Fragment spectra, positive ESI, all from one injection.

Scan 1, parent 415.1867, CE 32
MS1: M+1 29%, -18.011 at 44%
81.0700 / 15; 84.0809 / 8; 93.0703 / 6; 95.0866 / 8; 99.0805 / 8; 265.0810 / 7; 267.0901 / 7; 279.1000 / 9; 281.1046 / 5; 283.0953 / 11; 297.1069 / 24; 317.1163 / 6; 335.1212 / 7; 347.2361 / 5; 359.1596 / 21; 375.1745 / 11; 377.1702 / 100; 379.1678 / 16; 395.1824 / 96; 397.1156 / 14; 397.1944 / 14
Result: Best ion formula, uncertain: C22H32KO5+. Another ion of the same compound would help confirm this. It comes off at 10.4 min.

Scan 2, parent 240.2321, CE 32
57.0700 / 2 "C4H9+"; 58.0653 / 1 "C3H8N+"; 60.0540 / 1; 60.0610 / 1; 71.0854 / 2 "C5H11+"; 81.0696 / 1 "C6H9+"; 83.0854 / 1 "C6H11+"; 84.9598 / 1; 85.1009 / 2 "C6H13+"; 95.0853 / 2 "C7H11+"; 99.0799 / 1 "C6H11O+"; 105.0341 / 2; 109.1011 / 1 "C8H13+"; 181.9174 / 1; 183.1749 / 4 "C12H23O+ (loss of C3H7N)"; 194.1258 / 2; 198.9264 / 1; 199.9256 / 1; 212.9746 / 1; 222.1204 / 2; 226.0431 / 1; 240.2320 / 100 "C15H30NO+ (precursor)"
Result: Best ion formula, uncertain: C15H30NO+. (p = 0.80) The spectrum may be mixed. It comes off at 13.5 min.
Candidates for C15H31NO2 [M+H-H2O]+, with the chance of each: 10% Lauric isopropanolamide, CCCCCCCCCCCC(=O)NCC(C)O | 90% none of these

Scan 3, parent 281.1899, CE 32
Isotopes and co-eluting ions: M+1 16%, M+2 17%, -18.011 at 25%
95.0854 / 4 "C7H11+"; 129.0701 / 2 "C10H9+"; 131.0851 / 2 "C10H11+"; 141.0706 / 3 "C11H9+"; 155.0867 / 3; 167.0870 / 3; 169.1018 / 9 "C13H13+"; 171.1174 / 3 "C13H15+"; 181.1021 / 4 "C14H13+"; 183.1173 / 8 "C14H15+ (loss of C6H10O)"; 195.1181 / 4; 197.1326 / 3 "C15H17+ (loss of C5H8O)"; 199.1127 / 4 "C14H15O+ (loss of C6H10)"; 201.1276 / 4 "C14H17O+ (loss of C6H8)"; 207.1188 / 3; 221.1342 / 3; 237.1637 / 3 "C18H21+ (loss of C2H4O)"; 250.1782 / 21; 253.1953 / 3 "C19H25+ (loss of CO)"; 263.1790 / 14 "C20H23+ (loss of H2O)"; 267.0906 / 2; 281.1898 / 100 "C20H25O+ (precursor)"
Result: Ion formula C20H25O+; adduct and structure open. (p = 0.99). It comes off at 11.8 min.

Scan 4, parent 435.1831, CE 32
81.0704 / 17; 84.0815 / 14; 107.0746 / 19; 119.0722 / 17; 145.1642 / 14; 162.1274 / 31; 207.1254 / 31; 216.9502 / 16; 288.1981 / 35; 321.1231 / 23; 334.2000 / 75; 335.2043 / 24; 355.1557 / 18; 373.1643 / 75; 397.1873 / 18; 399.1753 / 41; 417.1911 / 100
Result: Small ions: 162.1274 C11H16N+, 81.0704 C6H9+. The spectrum may be mixed. It comes off at 11.1 min.

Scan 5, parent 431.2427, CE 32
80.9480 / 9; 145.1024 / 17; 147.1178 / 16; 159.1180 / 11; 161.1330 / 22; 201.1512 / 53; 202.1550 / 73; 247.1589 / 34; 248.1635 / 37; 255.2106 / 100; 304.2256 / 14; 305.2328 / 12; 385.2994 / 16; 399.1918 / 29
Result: Ion formula C25H35O6+; adduct and structure open. This scan alone may not settle the call. The spectrum may be mixed. It comes off at 13.0 min.

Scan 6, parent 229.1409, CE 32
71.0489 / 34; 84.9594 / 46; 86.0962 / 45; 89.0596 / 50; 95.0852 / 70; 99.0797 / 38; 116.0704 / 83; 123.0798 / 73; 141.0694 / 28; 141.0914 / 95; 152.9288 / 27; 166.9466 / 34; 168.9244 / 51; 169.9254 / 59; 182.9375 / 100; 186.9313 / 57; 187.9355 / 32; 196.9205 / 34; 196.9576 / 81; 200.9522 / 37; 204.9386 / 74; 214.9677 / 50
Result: Small ions: 89.0596 C4H9O2+, 86.0962 C5H12N+. Often a marker: 89.0596 (polyethylene glycol unit), 86.0962 (leucine or isoleucine immonium); isomers are possible. The spectrum may be mixed. It comes off at 11.5 min.

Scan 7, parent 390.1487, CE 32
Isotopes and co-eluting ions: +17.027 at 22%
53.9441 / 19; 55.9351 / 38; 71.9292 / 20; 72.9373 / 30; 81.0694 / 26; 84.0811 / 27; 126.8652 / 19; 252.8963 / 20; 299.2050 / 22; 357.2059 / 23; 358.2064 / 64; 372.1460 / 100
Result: Small ions: 84.0811 C5H10N+, 81.0694 C6H9+. Often a marker: 84.0811 (lysine or pipecolate immonium); isomers are possible. It comes off at 11.1 min.

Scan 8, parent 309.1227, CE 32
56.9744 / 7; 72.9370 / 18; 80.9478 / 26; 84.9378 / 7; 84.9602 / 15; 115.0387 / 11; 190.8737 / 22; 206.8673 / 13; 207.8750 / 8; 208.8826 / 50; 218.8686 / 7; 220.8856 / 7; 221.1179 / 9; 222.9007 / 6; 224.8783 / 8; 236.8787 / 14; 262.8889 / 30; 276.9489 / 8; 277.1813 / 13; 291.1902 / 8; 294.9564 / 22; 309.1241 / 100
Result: Small ions: 115.0387 C5H7O3+. The spectrum may be mixed. It comes off at 13.9 min.

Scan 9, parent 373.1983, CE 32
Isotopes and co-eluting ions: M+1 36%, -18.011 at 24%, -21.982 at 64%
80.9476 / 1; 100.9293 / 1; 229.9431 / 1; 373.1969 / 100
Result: Best ion formula, uncertain: C20H30NaO5+. It comes off at 13.6 min.

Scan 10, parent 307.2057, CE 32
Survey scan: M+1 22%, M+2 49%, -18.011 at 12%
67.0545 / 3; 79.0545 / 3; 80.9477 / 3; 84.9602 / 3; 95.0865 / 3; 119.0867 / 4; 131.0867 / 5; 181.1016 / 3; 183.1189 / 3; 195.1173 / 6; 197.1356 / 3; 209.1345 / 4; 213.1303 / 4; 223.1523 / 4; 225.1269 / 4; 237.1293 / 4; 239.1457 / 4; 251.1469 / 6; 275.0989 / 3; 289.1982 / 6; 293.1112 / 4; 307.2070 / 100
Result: Ion formula C22H27O+; adduct and structure open. This scan alone may not settle the call. It comes off at 11.7 min.

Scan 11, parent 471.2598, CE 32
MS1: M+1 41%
67.0544 / 6 "C5H7+"; 79.0543 / 8 "C6H7+"; 81.0698 / 6 "C6H9+"; 93.0704 / 21 "C7H9+"; 95.0853 / 10 "C7H11+"; 105.0698 / 6 "C8H9+"; 107.0860 / 9 "C8H11+"; 117.0703 / 6 "C9H9+"; 119.0857 / 7 "C9H11+"; 121.1012 / 8 "C9H13+"; 137.0457 / 18 "C5H5N4O+"; 149.1327 / 12 "C11H17+"; 153.0408 / 30 "C5H5N4O2+"; 159.1180 / 6; 161.1312 / 6; 203.1447 / 9; 277.2153 / 27 "C16H27N3O+•"; 299.2039 / 8; 301.2172 / 25 "C20H29O2+"; 317.2111 / 17 "C20H29O3+"; 453.2491 / 20 "C25H33N4O4+ (loss of H2O)"; 471.2608 / 100 "C25H35N4O5+ (precursor)"
Result: Best ion formula, uncertain: C25H35N4O5+. Another ion of the same compound would help confirm this. (p = 0.74). It comes off at 11.1 min.

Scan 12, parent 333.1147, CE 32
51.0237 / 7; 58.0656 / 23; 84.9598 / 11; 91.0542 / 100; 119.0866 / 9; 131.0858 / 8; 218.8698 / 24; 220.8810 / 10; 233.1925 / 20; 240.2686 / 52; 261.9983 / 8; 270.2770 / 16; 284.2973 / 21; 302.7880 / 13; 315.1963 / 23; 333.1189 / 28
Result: Small ions: 131.0858 C10H11+, 91.0542 C7H7+, 58.0656 C3H8N+. Often a marker: 91.0542 (benzyl or tropylium); isomers are possible. The spectrum may be mixed. It comes off at 13.8 min.

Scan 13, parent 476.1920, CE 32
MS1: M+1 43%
52.9066 / 3; 69.0702 / 9 "C5H9+"; 84.0806 / 8 "C5H10N+"; 86.0964 / 16 "C5H12N+"; 112.0759 / 61 "C6H10NO+"; 131.0493 / 3; 141.0705 / 9 "C11H9+"; 149.0593 / 4 "C9H9O2+"; 164.1076 / 9 "C10H14NO+"; 169.0649 / 34 "C12H9O+"; 173.0605 / 9 "C11H9O2+"; 184.8529 / 2; 187.0760 / 15 "C12H11O2+"; 197.0598 / 20 "C13H9O2+"; 215.0704 / 100 "C13H11O3+"; 300.1594 / 79 "C18H22NO3+"; 300.2350 / 5; 444.2721 / 3
Result: Ion C24H30NO9+, likely [M+H]+ of C24H29NO9; structure open. (p = 0.85). It comes off at 10.3 min.

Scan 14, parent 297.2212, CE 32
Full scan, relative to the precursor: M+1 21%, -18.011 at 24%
95.0857 / 10 "C7H11+"; 129.0700 / 14 "C10H9+"; 143.0864 / 17 "C11H11+"; 145.1026 / 10; 157.1011 / 16 "C12H13+"; 169.0999 / 13; 171.1182 / 16; 183.1177 / 11 "C14H15+"; 185.1335 / 23 "C14H17+"; 195.1180 / 12; 197.1333 / 10 "C15H17+"; 199.1491 / 14 "C15H19+ (loss of C6H10O)"; 201.1285 / 10 "C14H17O+ (loss of C7H12)"; 213.1283 / 16 "C15H17O+ (loss of C6H12)"; 253.8651 / 10; 265.0217 / 11; 267.0004 / 11; 279.1699 / 10; 279.2155 / 11; 281.0523 / 28; 283.0298 / 36; 297.2209 / 100 "C21H29O+ (precursor)"
Result: Best ion formula, uncertain: C21H29O+. (p = 0.83). It comes off at 11.0 min.

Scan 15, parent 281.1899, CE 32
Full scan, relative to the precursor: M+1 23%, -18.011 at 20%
84.9598 / 3; 129.0707 / 3 "C10H9+"; 155.0866 / 4 "C12H11+"; 165.0919 / 5; 167.0853 / 4 "C13H11+"; 169.1004 / 5 "C13H13+"; 179.0855 / 3 "C14H11+"; 183.0796 / 3; 183.1154 / 4; 193.1021 / 4 "C15H13+ (loss of C5H12O)"; 197.0966 / 7 "C14H13O+ (loss of C6H12)"; 197.1333 / 4 "C15H17+ (loss of C5H8O)"; 207.1189 / 6; 208.8799 / 2; 211.1106 / 11; 221.1325 / 3 "C17H17+ (loss of C3H8O)"; 225.1271 / 6 "C16H17O+ (loss of C4H8)"; 237.1652 / 3; 250.1771 / 3; 253.1997 / 3; 263.1797 / 11 "C20H23+ (loss of H2O)"; 281.1899 / 100 "C20H25O+ (precursor)"
Result: Ion formula C20H25O+; adduct and structure open. This scan alone may not settle the call. (p = 0.94). It comes off at 12.8 min.

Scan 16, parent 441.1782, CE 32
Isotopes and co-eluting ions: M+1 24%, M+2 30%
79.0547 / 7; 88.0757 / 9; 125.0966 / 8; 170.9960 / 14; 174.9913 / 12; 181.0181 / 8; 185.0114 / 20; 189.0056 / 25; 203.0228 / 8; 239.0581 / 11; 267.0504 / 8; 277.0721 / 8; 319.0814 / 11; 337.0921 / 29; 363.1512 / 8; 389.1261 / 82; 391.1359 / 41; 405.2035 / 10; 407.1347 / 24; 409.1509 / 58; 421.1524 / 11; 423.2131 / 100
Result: Small ions: 125.0966 C8H13O+, 88.0757 C4H10NO+, 79.0547 C6H7+. It comes off at 10.8 min.

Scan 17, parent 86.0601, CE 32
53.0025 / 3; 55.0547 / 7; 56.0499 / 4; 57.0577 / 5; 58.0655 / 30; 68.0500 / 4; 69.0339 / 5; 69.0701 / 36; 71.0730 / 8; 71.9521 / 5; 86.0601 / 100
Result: Ion formula C4H8NO+; adduct and structure open. Possibly formed in the source. The spectrum may be mixed. It comes off at 13.6 min.

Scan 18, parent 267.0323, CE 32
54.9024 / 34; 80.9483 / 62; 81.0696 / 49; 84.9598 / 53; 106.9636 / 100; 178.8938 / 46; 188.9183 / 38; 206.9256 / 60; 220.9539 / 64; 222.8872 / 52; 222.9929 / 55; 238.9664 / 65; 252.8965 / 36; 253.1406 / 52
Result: Likely inorganic or metal-containing ion. (p = 0.65) The spectrum may be mixed. It comes off at 13.4 min.

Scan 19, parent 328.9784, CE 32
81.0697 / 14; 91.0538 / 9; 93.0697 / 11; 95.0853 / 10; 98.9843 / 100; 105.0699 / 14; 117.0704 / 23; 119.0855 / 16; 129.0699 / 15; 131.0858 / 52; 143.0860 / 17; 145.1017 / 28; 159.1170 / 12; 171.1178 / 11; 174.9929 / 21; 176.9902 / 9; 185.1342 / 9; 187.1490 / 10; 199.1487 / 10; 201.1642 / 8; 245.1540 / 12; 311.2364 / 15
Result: Small ions: 119.0855 C9H11+, 117.0704 C9H9+, 105.0699 C8H9+, 95.0853 C7H11+, 93.0697 C7H9+, 91.0538 C7H7+, 81.0697 C6H9+. The spectrum may be mixed. It comes off at 13.3 min.

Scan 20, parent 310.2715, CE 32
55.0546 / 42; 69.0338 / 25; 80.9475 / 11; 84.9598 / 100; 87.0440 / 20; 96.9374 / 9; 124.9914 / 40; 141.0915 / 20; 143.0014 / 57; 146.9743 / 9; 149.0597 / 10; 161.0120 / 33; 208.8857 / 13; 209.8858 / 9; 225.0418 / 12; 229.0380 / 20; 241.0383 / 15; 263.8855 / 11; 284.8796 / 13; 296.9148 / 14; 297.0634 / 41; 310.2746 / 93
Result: Small ions: 87.0440 C4H7O2+, 69.0338 C4H5O+, 55.0546 C4H7+. The spectrum may be mixed. It comes off at 12.8 min.

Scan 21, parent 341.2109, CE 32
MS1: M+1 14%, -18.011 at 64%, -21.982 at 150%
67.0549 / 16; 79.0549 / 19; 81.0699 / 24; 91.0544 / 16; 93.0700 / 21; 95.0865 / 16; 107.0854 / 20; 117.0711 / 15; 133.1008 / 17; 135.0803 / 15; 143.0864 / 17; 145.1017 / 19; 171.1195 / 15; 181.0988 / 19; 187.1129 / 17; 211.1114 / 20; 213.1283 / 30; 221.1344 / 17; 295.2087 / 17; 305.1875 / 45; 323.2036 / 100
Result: Small ions: 145.1017 C11H13+, 135.0803 C9H11O+, 133.1008 C10H13+, 107.0854 C8H11+, 93.0700 C7H9+, 91.0544 C7H7+, 81.0699 C6H9+. Often a marker: 91.0544 (benzyl or tropylium); isomers are possible. It comes off at 12.5 min.

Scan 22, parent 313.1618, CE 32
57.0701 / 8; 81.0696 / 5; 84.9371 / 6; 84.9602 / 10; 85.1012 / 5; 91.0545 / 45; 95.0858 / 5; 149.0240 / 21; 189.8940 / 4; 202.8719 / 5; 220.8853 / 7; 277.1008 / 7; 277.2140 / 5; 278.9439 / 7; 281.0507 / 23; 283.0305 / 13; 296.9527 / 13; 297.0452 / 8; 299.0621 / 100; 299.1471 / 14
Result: Small ions: 91.0545 C7H7+, 57.0701 C4H9+. Often a marker: 91.0545 (benzyl or tropylium); isomers are possible. The spectrum may be mixed. It comes off at 13.5 min.

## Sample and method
Species: Homo sapiens
Mass spectrometer: Thermo Q Exactive HF-X Orbitrap
Study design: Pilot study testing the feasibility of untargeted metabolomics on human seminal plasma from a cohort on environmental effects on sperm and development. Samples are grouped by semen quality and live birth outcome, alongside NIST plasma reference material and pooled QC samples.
Sample: birth outcome: Not-live birth; material: seminal plasma; clinical group: normal semen quality; seminal quality: NSQ
Project: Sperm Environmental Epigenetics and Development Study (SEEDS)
